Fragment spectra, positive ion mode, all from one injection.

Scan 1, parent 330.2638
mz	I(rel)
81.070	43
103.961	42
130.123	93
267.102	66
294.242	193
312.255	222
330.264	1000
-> Mass differences fit 2 H2O to 294.242. Likely formula C18H35NO4 ([M+H]+, ion C18H36NO4+). Observed at 182 s.

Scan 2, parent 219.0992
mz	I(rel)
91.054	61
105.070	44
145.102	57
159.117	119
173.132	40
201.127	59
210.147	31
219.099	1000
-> Ion formula C11H16NaO3+; adduct and structure open. Another ion of the same compound would help confirm this. Observed at 174 s.

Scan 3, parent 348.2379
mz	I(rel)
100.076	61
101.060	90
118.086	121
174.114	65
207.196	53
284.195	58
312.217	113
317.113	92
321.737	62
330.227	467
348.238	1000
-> Mass differences fit H2O to 330.227, 2 H2O to 312.217. Likely formula C17H33NO6 ([M+H]+, ion C17H34NO6+). Observed at 160 s.

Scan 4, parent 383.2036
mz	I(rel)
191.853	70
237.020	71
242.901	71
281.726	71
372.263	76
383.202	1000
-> Tentative composition C18H32NaO7+. A better scan would help confirm this. Observed at 186 s.

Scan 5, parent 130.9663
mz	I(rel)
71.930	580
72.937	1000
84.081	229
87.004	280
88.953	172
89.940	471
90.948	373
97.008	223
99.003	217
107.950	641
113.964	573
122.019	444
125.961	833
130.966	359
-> Likely iron adduct ion: FeC2H5NO2+. Observed at 169 s.

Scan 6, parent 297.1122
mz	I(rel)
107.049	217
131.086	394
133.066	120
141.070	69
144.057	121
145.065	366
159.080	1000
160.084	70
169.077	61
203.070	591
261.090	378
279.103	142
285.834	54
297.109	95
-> Mass differences fit H2O to 279.103. Likely formula C18H16O4 ([M+H]+, ion C18H17O4+). Observed at 183 s.
Possible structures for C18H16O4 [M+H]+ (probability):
- O=C1OCC(Cc2ccc(O)cc2)=C1Cc1ccc(O)cc1 (in silico), p=11%
- something else, p=89%

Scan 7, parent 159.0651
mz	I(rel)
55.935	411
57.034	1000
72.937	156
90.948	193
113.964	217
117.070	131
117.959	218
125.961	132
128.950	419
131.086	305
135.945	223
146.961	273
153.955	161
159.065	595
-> Tentative composition C7H11O4+. Possibly formed in the source. Observed at 174 s.

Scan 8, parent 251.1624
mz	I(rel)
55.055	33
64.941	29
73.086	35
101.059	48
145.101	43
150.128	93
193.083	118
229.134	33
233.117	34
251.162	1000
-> Tentative composition C13H24NaO3+. A better scan would help confirm this. Observed at 170 s.
Possible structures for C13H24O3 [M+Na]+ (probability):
- menthyl lactate, CC1CCC(C(C)C)C(OC(=O)C(C)O)C1, p=24%
- something else, p=76%

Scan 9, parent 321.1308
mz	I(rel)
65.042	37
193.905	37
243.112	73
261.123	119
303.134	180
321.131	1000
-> Tentative composition C15H22NaO6+. Another ion of the same compound would help confirm this. Observed at 184 s.

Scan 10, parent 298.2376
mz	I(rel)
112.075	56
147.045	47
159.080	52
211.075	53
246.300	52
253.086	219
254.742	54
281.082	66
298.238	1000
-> Tentative composition C17H32NO3+. Observed at 177 s.

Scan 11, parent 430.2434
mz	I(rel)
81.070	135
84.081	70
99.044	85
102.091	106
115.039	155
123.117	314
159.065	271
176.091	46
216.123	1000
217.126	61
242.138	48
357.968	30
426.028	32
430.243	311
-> [M+H]+ of C21H35NO8, probably COC(=O)CCC(=O)OCCN1C(C)(C)CC(OC(=O)CCC(=O)OC)CC1(C)C. Observed at 185 s.
Possible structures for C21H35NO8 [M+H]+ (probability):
- COC(=O)CCC(=O)OCCN1C(C)(C)CC(OC(=O)CCC(=O)OC)CC1(C)C, p=78%
- something else, p=22%

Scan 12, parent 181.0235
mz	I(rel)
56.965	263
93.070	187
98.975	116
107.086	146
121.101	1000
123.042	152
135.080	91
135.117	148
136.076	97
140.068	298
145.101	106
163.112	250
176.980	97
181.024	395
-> Unknown. Observed at 174 s.

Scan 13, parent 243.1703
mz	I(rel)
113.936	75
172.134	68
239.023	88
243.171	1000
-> Ion formula C12H23N2O3+; adduct and structure open. A better scan would help confirm this. Observed at 155 s.

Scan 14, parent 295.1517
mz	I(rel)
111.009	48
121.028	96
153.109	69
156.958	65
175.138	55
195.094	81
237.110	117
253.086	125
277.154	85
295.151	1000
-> Tentative composition C14H24NaO5+. A better scan would help confirm this. Observed at 178 s.

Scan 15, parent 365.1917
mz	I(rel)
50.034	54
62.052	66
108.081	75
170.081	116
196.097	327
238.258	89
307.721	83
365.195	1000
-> Small ions: 170.081 C8H12NO3+, 108.081 C7H10N+. Formula candidates: C15H29N2O8+, score 0.30. Observed at 169 s.

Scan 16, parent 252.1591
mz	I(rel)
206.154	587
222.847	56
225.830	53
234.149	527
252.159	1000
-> Mass differences fit H2O to 234.149, CH2O2 to 206.154. Likely formula C14H21NO3 ([M+H]+, ion C14H22NO3+). Observed at 182 s.
Possible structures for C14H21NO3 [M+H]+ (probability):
- CCCCN1CCC2C=CCC(C(=O)O)C2C1=O, p=6%
- 8-(5-hydroxy-6-methyl-2-pyridinyl)octanoic acid, Cc1nc(CCCCCCCC(=O)O)ccc1O, p=4%
- something else, p=90%

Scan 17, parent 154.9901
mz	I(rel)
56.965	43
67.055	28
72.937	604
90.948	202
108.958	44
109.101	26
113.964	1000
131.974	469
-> Reads as inorganic or metal-containing ion. Observed at 182 s.

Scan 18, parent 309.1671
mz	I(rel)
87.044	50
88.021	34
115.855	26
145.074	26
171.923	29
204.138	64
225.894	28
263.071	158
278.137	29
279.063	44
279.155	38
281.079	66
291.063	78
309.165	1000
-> Ion formula C15H26NaO5+; adduct and structure open. Another ion of the same compound would help confirm this. Observed at 157 s.

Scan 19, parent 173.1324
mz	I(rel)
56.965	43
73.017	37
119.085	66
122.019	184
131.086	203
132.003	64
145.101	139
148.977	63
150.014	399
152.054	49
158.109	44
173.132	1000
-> Mass differences fit C2H4 to 145.101, C3H6 to 131.086. Ion formula C13H17+; adduct and structure open. A better scan would help confirm this. Observed at 173 s.

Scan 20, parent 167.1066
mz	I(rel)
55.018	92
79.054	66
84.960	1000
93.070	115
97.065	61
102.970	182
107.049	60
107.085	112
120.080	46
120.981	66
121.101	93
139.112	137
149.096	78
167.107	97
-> Mass differences fit CO to 139.112, C2H4O2 to 107.085. Ion formula C10H15O2+; adduct and structure open. Some main peaks are unassigned, so the spectrum may be mixed. Observed at 183 s.

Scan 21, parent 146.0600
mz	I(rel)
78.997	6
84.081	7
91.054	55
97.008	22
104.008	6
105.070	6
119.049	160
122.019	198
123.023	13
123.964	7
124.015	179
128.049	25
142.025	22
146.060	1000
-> Mass differences fit H2O to 128.049, HCN to 119.049. Ion formula C9H8NO+; adduct and structure open. Observed at 156 s.

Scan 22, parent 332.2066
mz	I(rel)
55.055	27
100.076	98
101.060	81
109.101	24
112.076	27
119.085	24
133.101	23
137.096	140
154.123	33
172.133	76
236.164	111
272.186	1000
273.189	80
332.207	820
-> Mass differences fit C2H4O2 to 272.186. Likely formula C16H29NO6 ([M+H]+, ion C16H30NO6+). Observed at 160 s.

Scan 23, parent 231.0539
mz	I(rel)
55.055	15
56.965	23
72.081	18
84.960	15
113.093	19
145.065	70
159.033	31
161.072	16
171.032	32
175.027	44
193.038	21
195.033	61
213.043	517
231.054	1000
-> Reads as metal adduct ion. Observed at 159 s.

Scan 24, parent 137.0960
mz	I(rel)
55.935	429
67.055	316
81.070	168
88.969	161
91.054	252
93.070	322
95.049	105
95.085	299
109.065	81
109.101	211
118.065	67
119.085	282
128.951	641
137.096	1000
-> Mass differences fit H2O to 119.085, CO to 109.101, C2H2O to 95.085, C2H6O to 91.054. Ion formula C9H13O+; adduct and structure open. Observed at 179 s.

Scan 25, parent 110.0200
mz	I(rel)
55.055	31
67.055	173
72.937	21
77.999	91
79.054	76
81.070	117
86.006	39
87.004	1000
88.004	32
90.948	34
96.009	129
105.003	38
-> No confident match or formula. Observed at 177 s.

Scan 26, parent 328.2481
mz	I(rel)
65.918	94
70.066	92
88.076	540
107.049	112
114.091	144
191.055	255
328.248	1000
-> Ion formula C18H34NO4+; adduct and structure open. A better scan would help confirm this. Observed at 184 s.
Possible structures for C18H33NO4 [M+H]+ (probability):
- CC1(C)C2CCC1(C)C(O)C2N1CCOCCOCCOCC1, p=10%
- something else, p=90%

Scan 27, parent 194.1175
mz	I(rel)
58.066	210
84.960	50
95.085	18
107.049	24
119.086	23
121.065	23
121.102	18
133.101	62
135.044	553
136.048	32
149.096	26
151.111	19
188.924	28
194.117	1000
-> Mass differences fit C3H9N to 135.044. Tentatively (4-carboxyphenyl)methyl-trimethylazanium, C[N+](C)(C)Cc1ccc(C(=O)O)cc1 (C11H16NO2, [M]+). Observed at 156 s.
Possible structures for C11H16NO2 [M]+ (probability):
- (4-carboxyphenyl)methyl-trimethylazanium, C[N+](C)(C)Cc1ccc(C(=O)O)cc1, p=55%
- (3-carboxyphenyl)methyl-trimethylazanium, C[N+](C)(C)Cc1cccc(C(=O)O)c1, p=6%
- something else, p=39%

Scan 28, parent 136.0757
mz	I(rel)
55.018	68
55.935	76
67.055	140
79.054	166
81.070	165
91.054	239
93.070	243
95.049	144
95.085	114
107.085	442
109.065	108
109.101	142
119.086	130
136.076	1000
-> Mass differences fit HCN to 109.065, HNCO to 93.070, CH3NO to 91.054. Ion formula C8H10NO+; adduct and structure open. Observed at 168 s.

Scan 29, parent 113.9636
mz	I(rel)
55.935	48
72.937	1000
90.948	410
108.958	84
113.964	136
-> Likely iron adduct ion: FeC2H4NO+. Observed at 159 s.

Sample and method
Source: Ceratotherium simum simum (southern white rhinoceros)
MS platform: Q Exactive
Preparation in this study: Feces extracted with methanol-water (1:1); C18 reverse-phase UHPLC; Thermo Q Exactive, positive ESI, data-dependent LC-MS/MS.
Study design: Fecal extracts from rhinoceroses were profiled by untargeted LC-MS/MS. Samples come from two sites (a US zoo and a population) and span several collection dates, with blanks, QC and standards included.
Setting: zoo
Material: feces
Method: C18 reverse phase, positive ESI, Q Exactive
Extract: methanol-water (1:1)
Sex: female
Latitude and longitude as deposited: 32.88 N, 117.23 W
Health: healthy
Study: SD Zoo - Rhino fecal samples 2019
Tags: Rhino, fecal
